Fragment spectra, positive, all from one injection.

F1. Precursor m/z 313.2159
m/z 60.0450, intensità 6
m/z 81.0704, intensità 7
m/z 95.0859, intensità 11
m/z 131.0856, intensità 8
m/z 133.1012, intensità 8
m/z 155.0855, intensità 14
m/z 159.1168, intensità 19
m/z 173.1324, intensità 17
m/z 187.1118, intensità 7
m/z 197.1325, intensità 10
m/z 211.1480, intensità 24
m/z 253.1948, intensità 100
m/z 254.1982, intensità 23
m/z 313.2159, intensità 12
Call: [M+H-H2O]+ of C21H30O3; a weak lead is COC(=O)C1(C)CCCC2(C)c3ccc(C(C)C)cc3C(O)CC12 or something close to it. (p = 0.50). RT 562 s.
Ranked candidates for C21H30O3 [M+H-H2O]+: COC(=O)C1(C)CCCC2(C)c3ccc(C(C)C)cc3C(O)CC12 (0.46); other (0.54)
Peak assignments: 81.0704 C6H9+; 95.0859 C7H11+; 131.0856 C10H11+; 155.0855 C12H11+; 159.1168 C12H15+; 173.1324 C13H17+; 187.1118 C13H15O+; 197.1325 C15H17+; 211.1480 C16H19+; 253.1948 C19H25+; 313.2159 C21H29O2+ precursor

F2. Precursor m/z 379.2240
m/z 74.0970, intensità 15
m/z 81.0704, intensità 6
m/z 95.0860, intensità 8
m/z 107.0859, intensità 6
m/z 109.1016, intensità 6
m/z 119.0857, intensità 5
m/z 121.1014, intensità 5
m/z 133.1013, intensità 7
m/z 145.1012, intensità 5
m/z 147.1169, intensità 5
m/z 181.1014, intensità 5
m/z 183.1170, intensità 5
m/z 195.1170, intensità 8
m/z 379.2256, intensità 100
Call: Likely formula C23H32O3 ([M+Na]+, ion C23H32NaO3+). Class: Prenol lipids. This ion alone may not settle the call. (p = 0.90). RT 566 s.
Peak assignments: 81.0704 C6H9+; 95.0860 C7H11+; 107.0859 C8H11+; 109.1016 C8H13+; 119.0857 C9H11+; 145.1012 C11H13+; 147.1169 C11H15+; 181.1014 C14H13+; 183.1170 C14H15+; 195.1170 C15H15+; 379.2256 C23H32NaO3+ precursor

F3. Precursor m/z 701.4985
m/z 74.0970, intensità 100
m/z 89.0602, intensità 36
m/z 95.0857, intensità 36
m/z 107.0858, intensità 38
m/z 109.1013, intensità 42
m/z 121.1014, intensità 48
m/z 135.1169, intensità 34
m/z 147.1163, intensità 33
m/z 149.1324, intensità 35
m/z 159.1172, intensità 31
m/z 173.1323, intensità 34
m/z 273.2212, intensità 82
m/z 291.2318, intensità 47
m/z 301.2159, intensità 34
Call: Ion formula C42H69O8+; adduct and structure open. A better scan would help confirm this. (p = 0.97). RT 568 s.
Ranked candidates for C21H34O4 [2M+H]+: C=C1CCC2C(C)(C(=O)OC)CCCC2(C)C1CCC(C)CC(=O)O (0.12); other (0.88)
Peak assignments: 95.0857 C7H11+; 107.0858 C8H11+; 109.1013 C8H13+; 135.1169 C10H15+; 147.1163 C11H15+; 149.1324 C11H17+; 159.1172 C12H15+; 173.1323 C13H17+; 273.2212 C19H29O+; 291.2318 C19H31O2+; 301.2159 C20H29O2+

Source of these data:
Source given for the study: environmental samples
Instrument: Q Exactive HF
Preparation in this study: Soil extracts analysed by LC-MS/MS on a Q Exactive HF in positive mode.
Material: forest soil
Setting: forest
Method: positive mode LC-MS/MS, Q Exactive HF
Study: Tuebingen Forest Soil Meta-Metabolome
Tags: Soil, Meta-Metabolome
